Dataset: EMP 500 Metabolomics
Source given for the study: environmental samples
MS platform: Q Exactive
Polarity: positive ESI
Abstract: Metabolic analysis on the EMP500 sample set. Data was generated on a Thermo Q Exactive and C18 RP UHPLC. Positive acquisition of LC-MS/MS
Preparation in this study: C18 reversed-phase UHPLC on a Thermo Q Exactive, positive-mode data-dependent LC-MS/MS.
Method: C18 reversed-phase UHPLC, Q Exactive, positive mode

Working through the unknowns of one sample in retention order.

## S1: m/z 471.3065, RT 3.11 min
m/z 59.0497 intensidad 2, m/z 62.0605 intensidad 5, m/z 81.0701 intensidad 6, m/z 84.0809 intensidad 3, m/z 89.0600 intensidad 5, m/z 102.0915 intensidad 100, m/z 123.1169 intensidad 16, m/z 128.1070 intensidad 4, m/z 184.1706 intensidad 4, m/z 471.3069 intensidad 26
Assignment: Best ion formula, uncertain: C24H43N2O7+. (p = 0.80)

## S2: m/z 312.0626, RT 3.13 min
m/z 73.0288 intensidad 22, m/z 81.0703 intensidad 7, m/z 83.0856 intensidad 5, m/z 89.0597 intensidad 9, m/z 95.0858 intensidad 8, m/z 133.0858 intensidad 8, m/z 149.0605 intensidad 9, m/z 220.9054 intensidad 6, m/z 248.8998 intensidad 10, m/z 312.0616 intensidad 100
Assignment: By mass alone: 95.0858 C7H11+, 89.0597 C4H9O2+, 83.0856 C6H11+, 81.0703 C6H9+, 73.0288 C3H5O2+. Possible markers: 89.0597 (polyethylene glycol unit).

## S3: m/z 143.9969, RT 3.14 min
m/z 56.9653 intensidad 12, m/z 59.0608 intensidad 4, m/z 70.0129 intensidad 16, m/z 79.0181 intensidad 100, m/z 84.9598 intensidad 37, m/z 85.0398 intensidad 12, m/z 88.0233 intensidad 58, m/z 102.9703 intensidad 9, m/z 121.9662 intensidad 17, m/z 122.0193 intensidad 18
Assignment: By mass alone: 79.0181 C5H3O+.

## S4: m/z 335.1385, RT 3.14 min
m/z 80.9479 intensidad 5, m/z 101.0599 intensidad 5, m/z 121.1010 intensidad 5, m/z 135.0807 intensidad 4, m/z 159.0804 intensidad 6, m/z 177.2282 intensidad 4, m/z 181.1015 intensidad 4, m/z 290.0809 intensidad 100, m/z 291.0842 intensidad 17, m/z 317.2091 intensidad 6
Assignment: Best ion formula, uncertain: C20H19N2O3+. (p = 0.75).
Ranked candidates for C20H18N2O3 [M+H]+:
- CN(C)CCN1C(=O)c2cccc3cc4cc(O)ccc4c(c23)C1=O 0.11
- CN(C)CCN1C(=O)c2cccc3cc4ccc(O)cc4c(c23)C1=O 0.07
- CN(C)CCN1C(=O)c2cccc3cc4c(O)cccc4c(c23)C1=O 0.05
- CN(C)CCN1C(=O)c2cccc3c2c(cc2c(O)cccc23)C1=O 0.04
- CN(C)CCN1C(=O)c2cccc3c2c(cc2cccc(O)c23)C1=O 0.03
- something else 0.70

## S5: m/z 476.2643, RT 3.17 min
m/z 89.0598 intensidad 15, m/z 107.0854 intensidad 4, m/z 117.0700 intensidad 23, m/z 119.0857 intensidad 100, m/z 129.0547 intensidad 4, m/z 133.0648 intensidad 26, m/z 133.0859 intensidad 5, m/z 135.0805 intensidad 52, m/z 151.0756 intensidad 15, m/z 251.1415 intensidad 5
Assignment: Tentative formulas, best first: C26H38NO7+ (89% of fragment height). By mass alone: 119.0857 C9H11+, 117.0700 C9H9+, 89.0598 C4H9O2+. Possible markers: 89.0598 (polyethylene glycol unit).

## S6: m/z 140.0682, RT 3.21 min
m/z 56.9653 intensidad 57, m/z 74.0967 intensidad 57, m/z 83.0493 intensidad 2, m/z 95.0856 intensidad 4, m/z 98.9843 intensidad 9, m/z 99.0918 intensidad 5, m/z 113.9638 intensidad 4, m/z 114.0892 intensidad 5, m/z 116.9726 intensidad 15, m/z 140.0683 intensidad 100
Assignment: Best ion formula, uncertain: C5H11NNaO2+. This spectrum alone may not be enough to confirm it. Much of the strong signal is not assigned to this ion.

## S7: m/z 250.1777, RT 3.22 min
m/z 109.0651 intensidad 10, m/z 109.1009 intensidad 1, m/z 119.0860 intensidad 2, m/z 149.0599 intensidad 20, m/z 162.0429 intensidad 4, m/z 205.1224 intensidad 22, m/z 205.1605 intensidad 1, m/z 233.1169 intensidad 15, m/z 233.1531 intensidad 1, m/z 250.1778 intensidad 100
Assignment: Composition C13H25NNaO2+; not identified further. Another ion of the same compound would help confirm this.

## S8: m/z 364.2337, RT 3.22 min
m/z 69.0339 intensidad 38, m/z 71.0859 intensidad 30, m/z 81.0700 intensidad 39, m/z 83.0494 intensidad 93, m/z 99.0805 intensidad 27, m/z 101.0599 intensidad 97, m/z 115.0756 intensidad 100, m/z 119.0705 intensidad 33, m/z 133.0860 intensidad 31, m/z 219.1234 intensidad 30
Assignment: Likely formula C17H30O7 ([M+NH4]+, ion C17H34NO7+). A better scan would help confirm this. (p = 0.87)

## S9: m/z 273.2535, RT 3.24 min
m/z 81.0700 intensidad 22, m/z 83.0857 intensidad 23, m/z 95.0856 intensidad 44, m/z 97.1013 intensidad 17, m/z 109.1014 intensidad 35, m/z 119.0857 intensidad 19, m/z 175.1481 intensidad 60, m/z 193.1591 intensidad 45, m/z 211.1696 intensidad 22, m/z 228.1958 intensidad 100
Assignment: Tentative formulas, best first: C15H33N2O2+ (72% of fragment height). Mass differences fit C2H7N to 228.1958. By mass alone: 97.1013 C7H13+, 95.0856 C7H11+, 83.0857 C6H11+, 81.0700 C6H9+.

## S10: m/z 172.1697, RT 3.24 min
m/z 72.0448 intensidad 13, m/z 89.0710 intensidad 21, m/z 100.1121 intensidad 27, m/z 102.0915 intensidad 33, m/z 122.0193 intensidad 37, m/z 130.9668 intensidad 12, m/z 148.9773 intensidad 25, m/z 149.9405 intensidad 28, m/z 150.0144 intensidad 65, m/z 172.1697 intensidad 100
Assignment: Likely formula C10H21NO ([M+H]+, ion C10H22NO+). Much of the strong signal is not assigned to this ion.

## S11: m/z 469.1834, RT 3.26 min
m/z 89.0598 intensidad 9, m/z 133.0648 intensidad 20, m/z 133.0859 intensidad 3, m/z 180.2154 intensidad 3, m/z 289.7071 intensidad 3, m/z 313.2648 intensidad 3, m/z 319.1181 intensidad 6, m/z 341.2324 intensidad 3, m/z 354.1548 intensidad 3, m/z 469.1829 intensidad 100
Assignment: Composition C24H30NaO8+; not identified further. A better scan would help confirm this. (p = 0.97)

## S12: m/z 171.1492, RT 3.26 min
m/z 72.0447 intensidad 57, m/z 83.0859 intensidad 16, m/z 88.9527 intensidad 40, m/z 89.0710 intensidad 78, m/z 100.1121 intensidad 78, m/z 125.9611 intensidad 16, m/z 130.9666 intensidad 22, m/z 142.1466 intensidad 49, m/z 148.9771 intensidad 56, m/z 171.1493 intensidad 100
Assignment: Likely formula C9H18N2O ([M+H]+, ion C9H19N2O+). (p = 0.90).
Ranked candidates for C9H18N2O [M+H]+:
- 3-Cyclohexyl-1,1-dimethylurea, CN(C)C(=O)NC1CCCCC1 0.33
- 1-Cyclohexyl-3-ethylurea, CCNC(=O)NC1CCCCC1 0.04
- something else 0.63

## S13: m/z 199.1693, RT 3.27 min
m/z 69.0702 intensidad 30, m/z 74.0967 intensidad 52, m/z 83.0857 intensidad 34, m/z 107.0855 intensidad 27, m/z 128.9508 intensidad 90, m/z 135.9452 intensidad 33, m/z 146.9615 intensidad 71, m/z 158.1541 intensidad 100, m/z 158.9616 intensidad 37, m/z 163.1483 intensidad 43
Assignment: Composition C12H23O2+; not identified further. Much of the strong signal is not assigned to this ion.

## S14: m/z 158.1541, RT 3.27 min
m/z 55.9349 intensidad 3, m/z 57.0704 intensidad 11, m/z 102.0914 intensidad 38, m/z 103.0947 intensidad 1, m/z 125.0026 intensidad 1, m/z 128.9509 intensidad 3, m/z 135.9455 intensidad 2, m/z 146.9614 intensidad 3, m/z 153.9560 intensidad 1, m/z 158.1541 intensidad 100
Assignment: Likely formula C9H19NO ([M+H]+, ion C9H20NO+). (p = 0.87).
Ranked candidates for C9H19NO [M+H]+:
- 3-methyl-N-(2-methylpropyl)butanamide, CC(C)CNC(=O)CC(C)C 0.06
- N-(2-methylpropyl)pentanamide, CCCCC(=O)NCC(C)C 0.06
- N,N-dibutylformamide, CCCCN(C=O)CCCC 0.05
- something else 0.83

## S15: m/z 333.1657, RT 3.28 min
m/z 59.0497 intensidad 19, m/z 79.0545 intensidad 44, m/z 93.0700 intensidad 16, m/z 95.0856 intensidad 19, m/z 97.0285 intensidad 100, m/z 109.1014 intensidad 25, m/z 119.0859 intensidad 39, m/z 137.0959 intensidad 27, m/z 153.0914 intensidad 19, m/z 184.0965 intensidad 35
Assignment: Best ion formula, uncertain: C17H26NaO5+. Another ion of the same compound would help confirm this. (p = 0.77)
